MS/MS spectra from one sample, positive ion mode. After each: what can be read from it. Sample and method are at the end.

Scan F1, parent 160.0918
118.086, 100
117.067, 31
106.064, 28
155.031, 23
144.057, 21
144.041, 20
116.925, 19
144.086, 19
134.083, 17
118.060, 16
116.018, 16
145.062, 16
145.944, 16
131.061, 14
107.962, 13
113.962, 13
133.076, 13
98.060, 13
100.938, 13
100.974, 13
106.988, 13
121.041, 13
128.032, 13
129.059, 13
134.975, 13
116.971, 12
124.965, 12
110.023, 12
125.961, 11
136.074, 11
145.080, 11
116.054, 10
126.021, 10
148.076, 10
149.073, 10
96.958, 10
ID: Unknown. Retention time: 1.9 min.

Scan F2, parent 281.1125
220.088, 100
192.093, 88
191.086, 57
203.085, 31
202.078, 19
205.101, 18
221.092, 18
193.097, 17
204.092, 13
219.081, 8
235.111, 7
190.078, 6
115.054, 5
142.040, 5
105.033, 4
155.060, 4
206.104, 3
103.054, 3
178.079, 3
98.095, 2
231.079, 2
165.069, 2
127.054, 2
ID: Tentative composition C13H17N2O5+. This scan alone may not settle the call. Some main peaks are unassigned, so the spectrum may be mixed. Retention time: 2.0 min.

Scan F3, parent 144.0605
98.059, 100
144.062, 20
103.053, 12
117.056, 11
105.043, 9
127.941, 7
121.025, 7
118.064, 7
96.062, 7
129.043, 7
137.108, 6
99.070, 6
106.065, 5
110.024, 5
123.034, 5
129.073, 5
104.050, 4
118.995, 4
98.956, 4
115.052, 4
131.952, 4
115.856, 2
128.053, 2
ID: Unknown. Retention time: 1.9 min.

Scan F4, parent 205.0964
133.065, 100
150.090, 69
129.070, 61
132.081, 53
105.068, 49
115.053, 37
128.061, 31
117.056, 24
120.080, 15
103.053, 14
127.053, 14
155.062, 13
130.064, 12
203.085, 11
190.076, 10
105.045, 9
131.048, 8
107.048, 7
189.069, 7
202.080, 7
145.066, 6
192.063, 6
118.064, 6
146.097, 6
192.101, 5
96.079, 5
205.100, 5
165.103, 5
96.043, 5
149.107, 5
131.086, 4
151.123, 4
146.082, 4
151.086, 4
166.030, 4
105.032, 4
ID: Ion C11H13N2O2+, likely [M+H]+ of C11H12N2O2; structure open. Confidence 0.77. Retention time: 1.9 min.
Peaks:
- 150.090 = C9H12NO+ (loss of C2HNO)
- 149.107 = C9H13N2+ (loss of C2O2)
- 146.097 = C10H12N+ (loss of CHNO2)
- 145.066 = C10H9O+ (loss of CH4N2O)
- 133.065 = C9H9O+ (loss of C2H4N2O)
- 132.081 = C9H10N+ (loss of C2H3NO2)
- 131.086 = C10H11+ (loss of CH2N2O2)
- 131.048 = C9H7O+ (loss of C2H6N2O)
- 130.064 = C9H8N+ (loss of C2H5NO2)
- 129.070 = C10H9+ (loss of CH4N2O2)
- 127.053 = C10H7+ (loss of CH6N2O2)
- 120.080 = C8H10N+ (loss of C3H3NO2)
- 118.064 = C8H8N+ (loss of C3H5NO2)
- 115.053 = C9H7+ (loss of C2H6N2O2)
- 107.048 = C7H7O+ (loss of C4H6N2O)
- 105.068 = C8H9+
- 105.045 = C6H5N2+
- 103.053 = C8H7+
- 96.079 = C6H10N+
- 96.043 = C5H6NO+

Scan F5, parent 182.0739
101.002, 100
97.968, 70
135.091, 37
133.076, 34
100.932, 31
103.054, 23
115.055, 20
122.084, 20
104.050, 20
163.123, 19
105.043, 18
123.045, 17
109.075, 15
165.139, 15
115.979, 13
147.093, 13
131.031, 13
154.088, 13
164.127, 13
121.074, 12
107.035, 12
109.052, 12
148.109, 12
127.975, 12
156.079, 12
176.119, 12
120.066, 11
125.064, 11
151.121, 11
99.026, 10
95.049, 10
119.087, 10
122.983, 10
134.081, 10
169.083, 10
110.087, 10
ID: Unassigned. Retention time: 1.8 min.

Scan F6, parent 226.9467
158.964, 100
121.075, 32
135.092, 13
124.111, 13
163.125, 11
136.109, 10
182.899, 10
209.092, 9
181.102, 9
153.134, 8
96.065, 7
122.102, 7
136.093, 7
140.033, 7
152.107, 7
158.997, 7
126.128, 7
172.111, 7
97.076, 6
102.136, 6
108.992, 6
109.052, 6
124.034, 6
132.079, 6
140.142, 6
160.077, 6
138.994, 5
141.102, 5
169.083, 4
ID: No confident match or formula. Retention time: 1.5 min.

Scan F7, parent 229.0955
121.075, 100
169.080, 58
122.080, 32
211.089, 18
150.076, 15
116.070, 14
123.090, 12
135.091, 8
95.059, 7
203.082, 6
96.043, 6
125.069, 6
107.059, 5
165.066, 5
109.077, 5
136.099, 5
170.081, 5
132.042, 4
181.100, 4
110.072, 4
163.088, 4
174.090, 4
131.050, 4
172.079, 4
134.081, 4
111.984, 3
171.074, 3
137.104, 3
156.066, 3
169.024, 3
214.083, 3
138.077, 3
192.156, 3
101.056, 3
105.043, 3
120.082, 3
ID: Tentative composition C13H13N2O2+. Retention time: 1.6 min.

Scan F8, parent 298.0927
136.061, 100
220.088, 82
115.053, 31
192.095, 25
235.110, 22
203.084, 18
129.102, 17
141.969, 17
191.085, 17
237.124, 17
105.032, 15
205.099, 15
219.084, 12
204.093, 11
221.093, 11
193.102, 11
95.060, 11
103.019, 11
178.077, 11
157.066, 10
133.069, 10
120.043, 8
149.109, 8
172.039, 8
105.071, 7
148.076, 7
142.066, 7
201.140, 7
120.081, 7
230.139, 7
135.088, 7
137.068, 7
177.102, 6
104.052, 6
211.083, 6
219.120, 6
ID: Tentative composition C11H16N5O3S+. This scan alone may not settle the call. Confidence 0.71. Retention time: 1.8 min.
Possible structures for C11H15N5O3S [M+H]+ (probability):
- 5'-methylthioadenosine, CSCC1OC(n2cnc3c(N)ncnc32)C(O)C1O (0.17)
- not listed (0.83)
Peaks:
- 203.084 = C8H15N2O2S+ (loss of C3HN3O)
- 177.102 = C10H13N2O+
- 148.076 = C9H10NO+
- 141.969 = C3N3O2S+
- 136.061 = C5H6N5+
- 133.069 = C6H13OS+
- 120.081 = C8H10N+
- 120.043 = C7H6NO+
- 105.071 = C8H9+
- 105.032 = C7H5O+
- 104.052 = C4H10NS+
- 95.060 = C5H7N2+

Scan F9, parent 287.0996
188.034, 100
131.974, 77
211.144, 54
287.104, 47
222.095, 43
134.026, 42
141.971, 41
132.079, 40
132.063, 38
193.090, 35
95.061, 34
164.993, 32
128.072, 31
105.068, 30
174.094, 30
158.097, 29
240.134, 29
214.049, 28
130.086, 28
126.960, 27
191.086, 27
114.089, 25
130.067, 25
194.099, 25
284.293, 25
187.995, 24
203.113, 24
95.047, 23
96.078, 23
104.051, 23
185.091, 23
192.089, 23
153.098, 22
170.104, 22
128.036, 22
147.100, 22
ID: Small ions: 132.063 C5H10NO3+, 95.061 C5H7N2+. Retention time: 1.7 min.

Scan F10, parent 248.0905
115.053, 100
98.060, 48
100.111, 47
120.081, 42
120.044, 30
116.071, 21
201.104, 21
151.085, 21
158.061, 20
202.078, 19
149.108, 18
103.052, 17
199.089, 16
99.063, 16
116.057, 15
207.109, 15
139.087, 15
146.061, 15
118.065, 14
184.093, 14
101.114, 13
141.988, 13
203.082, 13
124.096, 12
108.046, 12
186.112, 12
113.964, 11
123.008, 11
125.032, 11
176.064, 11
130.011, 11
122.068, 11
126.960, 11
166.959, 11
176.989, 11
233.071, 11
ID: Tentative composition C13H14NO4+. Retention time: 1.7 min.

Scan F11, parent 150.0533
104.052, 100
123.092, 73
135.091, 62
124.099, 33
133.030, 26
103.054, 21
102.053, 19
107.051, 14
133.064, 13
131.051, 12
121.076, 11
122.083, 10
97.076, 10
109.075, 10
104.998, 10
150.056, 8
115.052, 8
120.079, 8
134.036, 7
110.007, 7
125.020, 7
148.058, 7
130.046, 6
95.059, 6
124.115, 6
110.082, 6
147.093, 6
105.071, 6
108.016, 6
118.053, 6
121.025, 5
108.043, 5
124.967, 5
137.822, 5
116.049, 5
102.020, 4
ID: Tentative composition C8H8NO2+. Some main peaks are unassigned, so the spectrum may be mixed. Retention time: 1.9 min.

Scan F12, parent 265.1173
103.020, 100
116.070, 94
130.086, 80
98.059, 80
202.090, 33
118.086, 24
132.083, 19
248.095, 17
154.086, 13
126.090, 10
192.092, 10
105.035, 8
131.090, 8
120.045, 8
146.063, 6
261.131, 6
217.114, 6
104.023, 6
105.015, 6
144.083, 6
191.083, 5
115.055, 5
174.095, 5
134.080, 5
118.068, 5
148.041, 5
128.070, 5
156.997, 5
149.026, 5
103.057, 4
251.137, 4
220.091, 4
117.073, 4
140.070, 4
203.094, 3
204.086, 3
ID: Small ions: 134.080 C5H12NO3+, 118.086 C5H12NO2+, 116.070 C5H10NO2+. Retention time: 1.6 min.

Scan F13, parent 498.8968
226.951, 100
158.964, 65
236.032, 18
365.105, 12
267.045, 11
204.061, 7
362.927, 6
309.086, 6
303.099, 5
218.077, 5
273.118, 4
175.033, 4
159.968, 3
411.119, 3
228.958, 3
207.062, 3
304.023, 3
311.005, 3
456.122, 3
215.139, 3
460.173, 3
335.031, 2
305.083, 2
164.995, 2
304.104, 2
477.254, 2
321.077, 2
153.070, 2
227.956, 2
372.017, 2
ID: Likely inorganic or metal-containing ion. This scan alone may not settle the call. Confidence 0.72. Retention time: 1.6 min.

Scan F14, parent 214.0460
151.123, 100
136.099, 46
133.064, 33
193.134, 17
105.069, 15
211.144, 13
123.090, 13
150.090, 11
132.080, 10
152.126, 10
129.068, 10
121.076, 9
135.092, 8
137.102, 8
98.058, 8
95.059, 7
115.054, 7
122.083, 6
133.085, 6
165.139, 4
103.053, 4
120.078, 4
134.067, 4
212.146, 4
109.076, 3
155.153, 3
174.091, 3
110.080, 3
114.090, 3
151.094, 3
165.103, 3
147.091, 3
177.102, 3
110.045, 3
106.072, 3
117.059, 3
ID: Tentative composition C10H9NNaO3+. This ion alone may not settle the call. Some main peaks are unassigned, so the spectrum may be mixed. Retention time: 1.8 min.

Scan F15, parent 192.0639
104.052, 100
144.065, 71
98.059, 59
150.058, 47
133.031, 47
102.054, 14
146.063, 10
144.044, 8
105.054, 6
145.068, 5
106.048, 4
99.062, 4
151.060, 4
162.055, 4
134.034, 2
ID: Ion formula C10H10NO3+; adduct and structure open. This scan alone may not settle the call. Some main peaks are unassigned, so the spectrum may be mixed. Retention time: 1.9 min.

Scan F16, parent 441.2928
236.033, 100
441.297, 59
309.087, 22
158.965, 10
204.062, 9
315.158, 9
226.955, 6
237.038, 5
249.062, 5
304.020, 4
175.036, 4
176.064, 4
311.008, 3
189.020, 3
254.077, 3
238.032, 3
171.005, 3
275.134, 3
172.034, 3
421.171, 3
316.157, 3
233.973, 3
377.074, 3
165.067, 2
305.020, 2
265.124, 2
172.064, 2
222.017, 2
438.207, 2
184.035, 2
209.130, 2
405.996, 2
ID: Tentative composition C26H42NaO4+. This spectrum alone may not be enough to confirm it. Some main peaks are unassigned, so the spectrum may be mixed. Retention time: 1.6 min.

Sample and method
Sample origin: Photorhabdus or Xenorhabdus
Acquired on: impact
Preparation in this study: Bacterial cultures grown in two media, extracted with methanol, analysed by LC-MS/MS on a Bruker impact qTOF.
Method: Bruker impact qTOF LC-MS/MS
Extract: methanol
Material: bacterial culture extract
Dataset: PhotoXeno Thai screen
Keywords: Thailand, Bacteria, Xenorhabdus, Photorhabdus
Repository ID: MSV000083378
